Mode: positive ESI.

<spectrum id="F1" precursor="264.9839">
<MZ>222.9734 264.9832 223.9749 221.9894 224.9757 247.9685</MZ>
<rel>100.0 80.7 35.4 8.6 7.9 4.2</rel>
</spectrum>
Likely inorganic or metal-containing ion. Estimated probability 0.80. Retention 89.5 min.

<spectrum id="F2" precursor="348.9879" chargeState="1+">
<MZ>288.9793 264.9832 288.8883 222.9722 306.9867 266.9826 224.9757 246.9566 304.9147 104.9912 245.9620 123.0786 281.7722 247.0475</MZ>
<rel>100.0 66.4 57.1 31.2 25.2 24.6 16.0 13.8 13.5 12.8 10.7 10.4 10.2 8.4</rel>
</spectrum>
Likely inorganic or metal-containing ion. Estimated probability 0.80. Retention 89.6 min.

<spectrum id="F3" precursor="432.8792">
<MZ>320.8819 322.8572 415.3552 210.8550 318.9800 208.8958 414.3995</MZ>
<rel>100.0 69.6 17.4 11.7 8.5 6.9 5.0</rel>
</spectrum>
Likely inorganic or metal-containing ion. A better scan would help confirm this. Estimated probability 0.73. Retention 89.4 min.

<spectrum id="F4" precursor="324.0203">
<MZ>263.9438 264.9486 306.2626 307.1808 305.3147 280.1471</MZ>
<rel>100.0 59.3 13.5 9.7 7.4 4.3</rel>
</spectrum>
Likely inorganic or metal-containing ion. Estimated probability 0.80. Retention 89.5 min.

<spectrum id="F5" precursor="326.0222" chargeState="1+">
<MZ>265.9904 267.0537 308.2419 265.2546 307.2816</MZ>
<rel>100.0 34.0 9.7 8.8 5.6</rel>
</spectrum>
Likely inorganic or metal-containing ion. A better scan would help confirm this. Estimated probability 0.78. Retention 89.2 min.

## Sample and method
Organism or sample type: Homo sapiens
Acquired on: LTQ Orbitrap Velos
This injection: treatment: pandemic H1N1 influenza virus (Cal04); extract: MPLEx chloroform/methanol, organic phase (lipids); material: cultured lung cells, lipid extract; time: 48 h; strain: Calu-3; method: lipidomics LC-MS/MS, positive mode, C18 column, LTQ Orbitrap Velos
Study: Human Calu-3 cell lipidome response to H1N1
